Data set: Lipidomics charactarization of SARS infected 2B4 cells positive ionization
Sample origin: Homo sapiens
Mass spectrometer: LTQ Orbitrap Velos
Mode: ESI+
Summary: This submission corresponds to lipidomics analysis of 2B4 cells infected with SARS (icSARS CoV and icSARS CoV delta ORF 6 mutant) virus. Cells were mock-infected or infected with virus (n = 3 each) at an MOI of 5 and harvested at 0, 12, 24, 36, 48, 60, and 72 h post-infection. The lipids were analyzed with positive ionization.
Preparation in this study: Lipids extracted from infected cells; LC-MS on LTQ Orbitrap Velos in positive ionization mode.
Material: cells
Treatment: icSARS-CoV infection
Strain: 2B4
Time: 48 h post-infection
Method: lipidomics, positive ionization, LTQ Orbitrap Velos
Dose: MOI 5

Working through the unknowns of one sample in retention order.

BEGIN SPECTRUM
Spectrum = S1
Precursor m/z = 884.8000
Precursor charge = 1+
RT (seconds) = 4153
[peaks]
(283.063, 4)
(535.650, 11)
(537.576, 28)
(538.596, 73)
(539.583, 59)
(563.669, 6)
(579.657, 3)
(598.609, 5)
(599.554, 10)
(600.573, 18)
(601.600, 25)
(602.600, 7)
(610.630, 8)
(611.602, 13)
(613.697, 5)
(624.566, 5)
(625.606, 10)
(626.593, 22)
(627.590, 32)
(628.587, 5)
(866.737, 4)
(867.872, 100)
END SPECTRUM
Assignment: Best ion formula, uncertain: C57H106NO5+. This ion alone may not settle the call.

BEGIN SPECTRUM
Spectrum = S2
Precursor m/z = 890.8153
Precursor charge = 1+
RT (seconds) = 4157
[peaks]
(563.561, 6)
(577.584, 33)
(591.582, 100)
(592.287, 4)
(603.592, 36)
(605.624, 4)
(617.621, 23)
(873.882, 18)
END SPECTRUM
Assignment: Best ion formula, uncertain: C56H108NO6+. A better scan would help confirm this.

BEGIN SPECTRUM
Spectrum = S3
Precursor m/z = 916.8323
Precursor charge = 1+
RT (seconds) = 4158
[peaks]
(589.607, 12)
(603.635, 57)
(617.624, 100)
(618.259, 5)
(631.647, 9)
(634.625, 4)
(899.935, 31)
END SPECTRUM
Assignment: Composition C58H110NO6+; not identified further. A better scan would help confirm this.

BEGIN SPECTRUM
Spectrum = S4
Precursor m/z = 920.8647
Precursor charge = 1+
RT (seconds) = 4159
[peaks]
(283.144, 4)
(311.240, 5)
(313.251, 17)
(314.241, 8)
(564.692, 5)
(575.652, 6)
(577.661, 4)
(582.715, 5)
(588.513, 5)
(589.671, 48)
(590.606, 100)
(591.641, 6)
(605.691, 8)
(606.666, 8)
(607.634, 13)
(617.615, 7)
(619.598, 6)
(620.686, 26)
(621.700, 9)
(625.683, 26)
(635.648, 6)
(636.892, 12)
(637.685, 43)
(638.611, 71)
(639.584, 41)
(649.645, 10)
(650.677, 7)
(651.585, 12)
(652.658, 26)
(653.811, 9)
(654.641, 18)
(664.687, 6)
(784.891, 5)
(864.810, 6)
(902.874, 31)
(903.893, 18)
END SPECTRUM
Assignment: Best ion formula, uncertain: C58H114NO6+. A better scan would help confirm this.

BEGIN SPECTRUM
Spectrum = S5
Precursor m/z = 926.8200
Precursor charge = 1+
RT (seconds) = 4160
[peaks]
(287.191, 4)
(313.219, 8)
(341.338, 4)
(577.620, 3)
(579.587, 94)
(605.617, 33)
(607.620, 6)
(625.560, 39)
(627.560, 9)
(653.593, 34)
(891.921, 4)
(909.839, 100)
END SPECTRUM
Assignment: Best ion formula, uncertain: C59H108NO6+. A better scan would help confirm this.

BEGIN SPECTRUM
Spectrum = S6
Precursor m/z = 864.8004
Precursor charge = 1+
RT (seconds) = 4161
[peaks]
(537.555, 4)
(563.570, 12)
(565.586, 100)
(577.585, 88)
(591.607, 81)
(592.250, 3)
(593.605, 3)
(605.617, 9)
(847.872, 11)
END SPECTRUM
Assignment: Composition C54H106NO6+; not identified further. A better scan would help confirm this.

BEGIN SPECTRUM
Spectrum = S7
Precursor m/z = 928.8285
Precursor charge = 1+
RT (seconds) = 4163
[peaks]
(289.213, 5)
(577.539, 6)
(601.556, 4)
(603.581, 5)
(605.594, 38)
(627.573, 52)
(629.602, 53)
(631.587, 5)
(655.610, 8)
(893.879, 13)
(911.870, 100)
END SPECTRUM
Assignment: Composition C59H110NO6+; not identified further. A better scan would help confirm this.

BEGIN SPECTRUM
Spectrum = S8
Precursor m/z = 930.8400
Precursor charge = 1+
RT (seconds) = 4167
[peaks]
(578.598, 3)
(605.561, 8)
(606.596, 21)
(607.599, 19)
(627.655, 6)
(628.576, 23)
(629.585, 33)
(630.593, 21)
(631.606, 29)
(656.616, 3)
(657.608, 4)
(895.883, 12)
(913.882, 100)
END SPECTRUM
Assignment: Best ion formula, uncertain: C59H110NO6+. The selected precursor is its M+2 isotope peak.

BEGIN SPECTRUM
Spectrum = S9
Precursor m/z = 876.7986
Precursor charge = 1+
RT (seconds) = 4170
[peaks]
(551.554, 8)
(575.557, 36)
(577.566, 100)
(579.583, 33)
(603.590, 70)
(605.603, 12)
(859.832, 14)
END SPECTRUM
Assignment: Composition C55H106NO6+; not identified further. A better scan would help confirm this.

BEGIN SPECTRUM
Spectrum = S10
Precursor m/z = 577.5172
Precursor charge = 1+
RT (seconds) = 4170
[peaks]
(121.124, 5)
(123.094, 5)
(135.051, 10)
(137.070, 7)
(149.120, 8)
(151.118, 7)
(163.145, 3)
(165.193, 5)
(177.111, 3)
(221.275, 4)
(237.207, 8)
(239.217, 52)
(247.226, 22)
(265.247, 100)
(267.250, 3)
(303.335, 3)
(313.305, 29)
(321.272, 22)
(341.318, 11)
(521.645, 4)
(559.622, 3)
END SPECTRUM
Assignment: Best ion formula, uncertain: C37H69O4+. Some main peaks are unassigned, so the spectrum may be mixed.

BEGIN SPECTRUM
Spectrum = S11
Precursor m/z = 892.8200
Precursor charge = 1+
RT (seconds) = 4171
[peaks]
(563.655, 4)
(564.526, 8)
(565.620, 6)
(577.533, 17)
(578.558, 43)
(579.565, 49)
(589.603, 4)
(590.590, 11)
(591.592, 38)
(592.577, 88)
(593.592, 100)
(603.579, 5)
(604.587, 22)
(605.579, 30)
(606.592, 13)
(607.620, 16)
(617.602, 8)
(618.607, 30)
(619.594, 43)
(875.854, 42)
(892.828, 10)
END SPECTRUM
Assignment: Best ion formula, uncertain: C56H108NO6+. The selected precursor is its M+2 isotope peak.

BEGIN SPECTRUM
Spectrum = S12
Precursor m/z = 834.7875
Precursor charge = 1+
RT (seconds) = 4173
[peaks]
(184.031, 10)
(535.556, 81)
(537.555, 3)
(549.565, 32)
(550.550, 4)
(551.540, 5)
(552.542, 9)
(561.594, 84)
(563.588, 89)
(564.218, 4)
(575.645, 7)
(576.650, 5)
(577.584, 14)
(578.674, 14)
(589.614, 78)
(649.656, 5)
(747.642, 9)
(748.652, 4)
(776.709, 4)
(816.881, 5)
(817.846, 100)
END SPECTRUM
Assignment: Best ion formula, uncertain: C53H104NO5+.

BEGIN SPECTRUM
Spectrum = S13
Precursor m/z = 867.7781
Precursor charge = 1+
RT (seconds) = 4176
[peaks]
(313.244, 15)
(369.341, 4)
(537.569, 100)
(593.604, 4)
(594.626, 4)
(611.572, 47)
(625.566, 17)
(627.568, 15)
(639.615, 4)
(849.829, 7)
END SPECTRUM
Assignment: Best ion formula, uncertain: C57H103O5+. A better scan would help confirm this. Some main peaks are unassigned, so the spectrum may be mixed.

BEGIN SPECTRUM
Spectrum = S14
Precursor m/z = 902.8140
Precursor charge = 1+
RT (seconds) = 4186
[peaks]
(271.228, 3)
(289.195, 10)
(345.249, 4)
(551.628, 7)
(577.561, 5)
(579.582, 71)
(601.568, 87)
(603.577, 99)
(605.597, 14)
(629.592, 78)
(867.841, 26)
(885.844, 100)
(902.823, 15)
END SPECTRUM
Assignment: Best ion formula, uncertain: C57H108NO6+.

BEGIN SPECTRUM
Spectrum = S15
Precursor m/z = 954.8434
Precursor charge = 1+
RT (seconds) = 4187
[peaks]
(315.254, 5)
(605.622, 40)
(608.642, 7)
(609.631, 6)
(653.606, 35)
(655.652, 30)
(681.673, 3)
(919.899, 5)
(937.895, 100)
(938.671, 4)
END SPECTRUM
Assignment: Best ion formula, uncertain: C61H112NO6+.

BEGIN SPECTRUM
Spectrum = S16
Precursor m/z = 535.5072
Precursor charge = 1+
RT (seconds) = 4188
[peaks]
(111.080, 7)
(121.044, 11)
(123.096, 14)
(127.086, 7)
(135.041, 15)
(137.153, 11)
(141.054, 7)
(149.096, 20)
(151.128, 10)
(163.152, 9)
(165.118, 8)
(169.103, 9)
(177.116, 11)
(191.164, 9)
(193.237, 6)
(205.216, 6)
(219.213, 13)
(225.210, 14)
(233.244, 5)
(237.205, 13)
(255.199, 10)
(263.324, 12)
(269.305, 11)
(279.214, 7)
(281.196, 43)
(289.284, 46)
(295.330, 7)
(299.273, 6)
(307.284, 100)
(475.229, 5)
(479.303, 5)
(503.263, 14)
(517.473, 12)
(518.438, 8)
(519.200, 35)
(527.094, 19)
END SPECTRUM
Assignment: Low-mass fragments fit 149.096 C10H13O+, 141.054 C7H9O3+, 127.086 C6H11N2O+, 111.080 C7H11O+. No formula scored well. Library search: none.
